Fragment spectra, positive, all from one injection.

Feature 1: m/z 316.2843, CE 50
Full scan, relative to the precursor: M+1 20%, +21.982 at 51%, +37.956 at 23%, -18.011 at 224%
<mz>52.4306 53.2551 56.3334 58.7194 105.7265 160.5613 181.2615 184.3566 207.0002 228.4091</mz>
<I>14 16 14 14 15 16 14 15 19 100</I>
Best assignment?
The ion is C18H38NO3+. A better scan would help confirm this. Some main peaks are unassigned, so the spectrum may be mixed. Retention 46 s.

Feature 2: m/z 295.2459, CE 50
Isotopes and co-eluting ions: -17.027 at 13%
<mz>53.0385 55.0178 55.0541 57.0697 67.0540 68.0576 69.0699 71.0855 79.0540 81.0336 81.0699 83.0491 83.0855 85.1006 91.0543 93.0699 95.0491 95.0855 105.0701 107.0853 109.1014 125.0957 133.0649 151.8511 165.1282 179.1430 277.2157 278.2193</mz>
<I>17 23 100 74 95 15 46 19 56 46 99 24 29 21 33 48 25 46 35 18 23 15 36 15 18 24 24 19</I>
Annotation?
The ion is C18H32NO2+. The selected precursor is its M+1 isotope peak. (p = 0.91). Retention 46 s.

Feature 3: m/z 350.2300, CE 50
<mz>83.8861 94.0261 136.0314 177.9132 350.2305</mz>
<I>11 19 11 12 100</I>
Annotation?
The ion is C18H33NNaO4+. This ion alone may not settle the call. The spectrum may be mixed. Retention 47 s.

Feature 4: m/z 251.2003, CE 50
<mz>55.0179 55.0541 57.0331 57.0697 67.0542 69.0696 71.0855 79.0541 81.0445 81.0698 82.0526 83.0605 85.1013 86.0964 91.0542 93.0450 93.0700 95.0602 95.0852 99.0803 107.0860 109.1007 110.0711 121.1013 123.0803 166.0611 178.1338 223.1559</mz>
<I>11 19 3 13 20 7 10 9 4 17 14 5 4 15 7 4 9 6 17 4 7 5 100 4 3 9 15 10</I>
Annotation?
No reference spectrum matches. Formula: undetermined. Small ions: 95.0852 C7H11+, 86.0964 C5H12N+, 81.0698 C6H9+, 67.0542 C5H7+, 55.0541 C4H7+. The spectrum may be mixed. Retention 47 s.

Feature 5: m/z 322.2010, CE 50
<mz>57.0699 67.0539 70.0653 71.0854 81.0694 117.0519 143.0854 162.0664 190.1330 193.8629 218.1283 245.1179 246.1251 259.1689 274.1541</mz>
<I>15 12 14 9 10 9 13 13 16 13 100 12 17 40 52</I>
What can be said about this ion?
The ion is C18H28NO4+. A better scan would help confirm this. The spectrum may be mixed. Retention 47 s.

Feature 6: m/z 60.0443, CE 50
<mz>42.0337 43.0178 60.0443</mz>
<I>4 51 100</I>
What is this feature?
Fragments: 43.0178 C2H3O+, 42.0337 C2H4N+. The ion is C2H6NO+. (p = 1.00). Retention 47 s.

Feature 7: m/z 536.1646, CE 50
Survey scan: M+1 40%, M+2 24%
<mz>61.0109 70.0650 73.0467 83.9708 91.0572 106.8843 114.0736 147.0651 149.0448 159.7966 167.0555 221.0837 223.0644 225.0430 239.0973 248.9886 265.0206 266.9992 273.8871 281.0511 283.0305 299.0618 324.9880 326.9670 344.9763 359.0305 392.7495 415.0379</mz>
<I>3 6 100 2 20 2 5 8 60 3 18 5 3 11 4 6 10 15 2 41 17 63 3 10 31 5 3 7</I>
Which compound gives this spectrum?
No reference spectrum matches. Formula: undetermined. Small ions: 149.0448 C5H9O5+, 147.0651 C6H11O4+, 70.0650 C4H8N+. Retention 47 s.

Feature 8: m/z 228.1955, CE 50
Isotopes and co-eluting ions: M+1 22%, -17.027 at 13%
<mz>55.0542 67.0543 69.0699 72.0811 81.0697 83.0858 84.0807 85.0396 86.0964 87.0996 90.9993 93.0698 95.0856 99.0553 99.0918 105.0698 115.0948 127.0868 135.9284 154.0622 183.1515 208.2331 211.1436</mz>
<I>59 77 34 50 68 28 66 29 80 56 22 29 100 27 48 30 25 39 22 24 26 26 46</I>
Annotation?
C13H26NO2+; most likely C13H25NO2 as [M+H]+. No structure assigned. (p = 0.86). Retention 47 s.
Structure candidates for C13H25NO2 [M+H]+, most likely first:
  0.28 13-aminotridec-8-enoic acid, NCCCCC=CCCCCCCC(=O)O
  0.04 2-aminotridec-12-enoic acid, C=CCCCCCCCCCC(N)C(=O)O
  0.03 12-oxotridecanamide, CC(=O)CCCCCCCCCCC(N)=O
  0.65 not listed

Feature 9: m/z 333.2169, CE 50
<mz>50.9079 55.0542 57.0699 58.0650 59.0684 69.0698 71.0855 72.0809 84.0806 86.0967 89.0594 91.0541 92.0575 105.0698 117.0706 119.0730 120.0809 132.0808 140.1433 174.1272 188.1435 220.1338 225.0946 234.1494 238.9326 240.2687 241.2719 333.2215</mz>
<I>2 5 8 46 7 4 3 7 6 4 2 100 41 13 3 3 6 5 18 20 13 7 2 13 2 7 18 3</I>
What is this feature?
Ion formula probably C19H29N2O3+. (p = 0.76) The spectrum may be mixed. Retention 47 s.

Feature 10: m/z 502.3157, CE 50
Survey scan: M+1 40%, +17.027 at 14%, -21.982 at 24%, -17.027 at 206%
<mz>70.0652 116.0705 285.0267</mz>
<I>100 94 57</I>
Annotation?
Ion formula probably C29H44NO6+. (p = 0.70). Retention 47 s.

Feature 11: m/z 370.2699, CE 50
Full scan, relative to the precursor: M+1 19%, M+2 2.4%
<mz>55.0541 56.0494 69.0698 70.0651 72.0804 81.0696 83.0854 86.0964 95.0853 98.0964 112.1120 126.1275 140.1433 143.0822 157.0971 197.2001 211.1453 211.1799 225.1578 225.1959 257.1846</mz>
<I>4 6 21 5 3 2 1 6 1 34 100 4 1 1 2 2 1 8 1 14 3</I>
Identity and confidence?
C19H36N3O4+; most likely C19H35N3O4 as [M+H]+. No structure assigned. (p = 0.89). Retention 47 s.

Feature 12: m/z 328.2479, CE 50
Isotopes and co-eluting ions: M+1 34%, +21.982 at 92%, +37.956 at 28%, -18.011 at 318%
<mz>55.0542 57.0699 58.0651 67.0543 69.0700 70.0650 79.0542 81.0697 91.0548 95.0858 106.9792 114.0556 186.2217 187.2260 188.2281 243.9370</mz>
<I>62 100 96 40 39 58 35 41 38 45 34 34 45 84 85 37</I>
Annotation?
The ion is C18H34NO4+. A better scan would help confirm this. (p = 0.96). Retention 48 s.

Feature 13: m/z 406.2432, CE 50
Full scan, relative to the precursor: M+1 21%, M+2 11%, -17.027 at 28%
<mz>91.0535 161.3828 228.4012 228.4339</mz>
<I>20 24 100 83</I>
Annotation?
Ion formula probably C19H36NO8+. A better scan would help confirm this. Some main peaks are unassigned, so the spectrum may be mixed. Retention 48 s.

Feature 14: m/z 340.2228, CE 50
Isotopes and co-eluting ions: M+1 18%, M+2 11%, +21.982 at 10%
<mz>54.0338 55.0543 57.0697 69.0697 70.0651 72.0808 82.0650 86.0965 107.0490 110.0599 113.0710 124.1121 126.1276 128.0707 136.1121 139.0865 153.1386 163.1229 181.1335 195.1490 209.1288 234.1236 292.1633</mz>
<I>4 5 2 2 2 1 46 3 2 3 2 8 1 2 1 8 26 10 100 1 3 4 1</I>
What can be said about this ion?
Ion formula probably C17H30N3O4+. (p = 0.73). Retention 48 s.

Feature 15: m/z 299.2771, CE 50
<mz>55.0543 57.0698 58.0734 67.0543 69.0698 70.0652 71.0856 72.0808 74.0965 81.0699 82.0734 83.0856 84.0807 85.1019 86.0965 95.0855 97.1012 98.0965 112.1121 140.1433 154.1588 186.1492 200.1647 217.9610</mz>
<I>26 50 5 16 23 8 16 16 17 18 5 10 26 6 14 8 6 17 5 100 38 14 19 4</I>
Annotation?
The ion is C18H36NO2+. The selected precursor is its M+1 isotope peak. (p = 0.98) The spectrum may be mixed. Retention 48 s.

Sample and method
Organism or sample type: Escherichia coli
Mass spectrometer: Thermo Orbitrap Exploris 240
Sample: strain: clinical isolate; treatment: untreated growth control; time: 2 h; material: culture supernatant; sample source: E coli bacteria medium supernatant; timepoint: 2h
Dataset: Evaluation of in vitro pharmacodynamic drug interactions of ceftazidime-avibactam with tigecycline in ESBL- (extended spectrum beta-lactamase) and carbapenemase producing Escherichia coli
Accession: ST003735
